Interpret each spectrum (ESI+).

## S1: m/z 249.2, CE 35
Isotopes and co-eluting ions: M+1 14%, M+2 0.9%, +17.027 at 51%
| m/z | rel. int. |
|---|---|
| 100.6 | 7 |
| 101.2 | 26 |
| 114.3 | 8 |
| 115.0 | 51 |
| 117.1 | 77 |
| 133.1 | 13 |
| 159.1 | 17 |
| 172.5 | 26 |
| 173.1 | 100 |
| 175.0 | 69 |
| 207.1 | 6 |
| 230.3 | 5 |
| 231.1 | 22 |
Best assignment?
Best ion formula, uncertain: C13H29O4+. The call may need more than this one scan. Observed at 36.3 min.

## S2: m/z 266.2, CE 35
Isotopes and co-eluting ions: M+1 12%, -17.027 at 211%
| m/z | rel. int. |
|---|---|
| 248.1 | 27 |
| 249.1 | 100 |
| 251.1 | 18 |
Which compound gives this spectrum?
Best ion formula, uncertain: C13H32NO4+. The call may need more than this one scan. Observed at 36.4 min.

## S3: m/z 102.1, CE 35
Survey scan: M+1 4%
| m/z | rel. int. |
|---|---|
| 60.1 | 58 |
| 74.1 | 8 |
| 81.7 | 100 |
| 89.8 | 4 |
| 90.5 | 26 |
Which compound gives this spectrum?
Best ion formula, uncertain: C5H12NO+. This scan alone may not settle the call. Observed at 36.3 min.

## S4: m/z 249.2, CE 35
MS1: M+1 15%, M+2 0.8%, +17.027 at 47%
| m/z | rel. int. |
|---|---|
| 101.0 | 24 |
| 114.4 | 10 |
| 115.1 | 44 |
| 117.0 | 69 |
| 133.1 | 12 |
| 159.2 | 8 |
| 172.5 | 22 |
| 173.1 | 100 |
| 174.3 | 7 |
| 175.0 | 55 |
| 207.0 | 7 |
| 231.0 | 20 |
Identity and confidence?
Best ion formula, uncertain: C13H29O4+. The call may need more than this one scan. Observed at 36.4 min.

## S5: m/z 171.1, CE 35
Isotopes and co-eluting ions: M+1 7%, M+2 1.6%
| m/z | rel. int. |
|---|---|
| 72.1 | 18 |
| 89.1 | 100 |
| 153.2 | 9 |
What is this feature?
Best ion formula, uncertain: C9H19N2O+. The call may need more than this one scan. Observed at 36.1 min.

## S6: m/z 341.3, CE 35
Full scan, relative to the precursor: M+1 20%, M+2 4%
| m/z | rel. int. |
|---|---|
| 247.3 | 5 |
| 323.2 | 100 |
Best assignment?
Best ion formula, uncertain: C23H33O2+. The call may need more than this one scan. Observed at 36.1 min.

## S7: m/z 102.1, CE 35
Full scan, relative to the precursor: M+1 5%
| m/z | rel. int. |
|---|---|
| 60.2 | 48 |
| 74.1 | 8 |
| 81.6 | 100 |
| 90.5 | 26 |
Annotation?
Best ion formula, uncertain: C5H12NO+. This scan alone may not settle the call. Observed at 36.2 min.

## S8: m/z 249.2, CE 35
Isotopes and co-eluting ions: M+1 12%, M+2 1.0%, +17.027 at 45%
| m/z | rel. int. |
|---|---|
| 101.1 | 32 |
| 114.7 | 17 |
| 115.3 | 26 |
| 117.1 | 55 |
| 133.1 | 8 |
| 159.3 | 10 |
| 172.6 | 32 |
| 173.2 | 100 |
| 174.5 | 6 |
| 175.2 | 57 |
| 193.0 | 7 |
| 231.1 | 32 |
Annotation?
Best ion formula, uncertain: C13H29O4+. The call may need more than this one scan. Observed at 36.2 min.

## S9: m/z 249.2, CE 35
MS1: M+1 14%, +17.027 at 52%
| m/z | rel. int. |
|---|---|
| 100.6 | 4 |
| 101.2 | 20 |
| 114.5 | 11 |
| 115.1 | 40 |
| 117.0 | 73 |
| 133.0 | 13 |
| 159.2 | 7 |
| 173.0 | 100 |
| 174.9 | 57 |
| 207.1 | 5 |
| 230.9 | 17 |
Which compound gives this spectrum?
Best ion formula, uncertain: C13H29O4+. The call may need more than this one scan. Observed at 36.4 min.

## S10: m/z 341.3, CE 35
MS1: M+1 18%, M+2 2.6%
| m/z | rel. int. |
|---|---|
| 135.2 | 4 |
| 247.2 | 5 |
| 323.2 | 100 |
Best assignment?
Best ion formula, uncertain: C23H33O2+. The call may need more than this one scan. Observed at 36.2 min.

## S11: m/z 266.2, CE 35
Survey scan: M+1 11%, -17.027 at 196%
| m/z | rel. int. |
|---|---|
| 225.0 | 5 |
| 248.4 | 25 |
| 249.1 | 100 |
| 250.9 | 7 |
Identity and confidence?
Best ion formula, uncertain: C13H32NO4+. The call may need more than this one scan. Observed at 36.3 min.

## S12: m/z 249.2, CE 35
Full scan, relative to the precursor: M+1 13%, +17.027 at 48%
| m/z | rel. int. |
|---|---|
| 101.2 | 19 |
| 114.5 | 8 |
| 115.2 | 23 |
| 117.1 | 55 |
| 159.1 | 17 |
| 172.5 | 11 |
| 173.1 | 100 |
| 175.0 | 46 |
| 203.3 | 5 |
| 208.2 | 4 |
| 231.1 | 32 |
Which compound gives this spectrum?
Best ion formula, uncertain: C13H29O4+. The call may need more than this one scan. Observed at 36.1 min.

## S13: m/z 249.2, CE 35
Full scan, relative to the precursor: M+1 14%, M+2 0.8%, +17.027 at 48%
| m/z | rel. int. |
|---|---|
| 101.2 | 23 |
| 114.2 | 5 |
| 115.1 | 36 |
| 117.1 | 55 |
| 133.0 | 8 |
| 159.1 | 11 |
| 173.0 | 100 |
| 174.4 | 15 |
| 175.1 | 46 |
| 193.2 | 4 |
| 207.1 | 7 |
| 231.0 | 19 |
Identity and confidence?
Best ion formula, uncertain: C13H29O4+. The call may need more than this one scan. Observed at 36.2 min.

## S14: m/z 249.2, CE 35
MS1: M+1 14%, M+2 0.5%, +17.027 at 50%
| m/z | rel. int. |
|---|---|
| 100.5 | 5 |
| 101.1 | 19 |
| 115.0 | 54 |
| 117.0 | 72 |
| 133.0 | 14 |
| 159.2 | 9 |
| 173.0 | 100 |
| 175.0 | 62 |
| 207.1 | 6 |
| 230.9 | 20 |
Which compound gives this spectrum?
Best ion formula, uncertain: C13H29O4+. The call may need more than this one scan. Observed at 36.3 min.

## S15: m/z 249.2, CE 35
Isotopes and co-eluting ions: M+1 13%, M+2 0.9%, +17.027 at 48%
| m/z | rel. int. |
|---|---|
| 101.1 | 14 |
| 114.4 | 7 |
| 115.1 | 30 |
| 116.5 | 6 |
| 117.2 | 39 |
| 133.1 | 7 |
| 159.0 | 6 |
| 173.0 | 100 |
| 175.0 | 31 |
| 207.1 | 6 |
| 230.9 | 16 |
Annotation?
Best ion formula, uncertain: C13H29O4+. The call may need more than this one scan. Observed at 36.5 min.

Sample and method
Listed for the study as a whole: Physcomitrium patens, blank sample
Instrument: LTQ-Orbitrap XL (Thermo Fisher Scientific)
This injection: tissue: gametophore; strain: Gransden; organism: Physcomitrium patens
Data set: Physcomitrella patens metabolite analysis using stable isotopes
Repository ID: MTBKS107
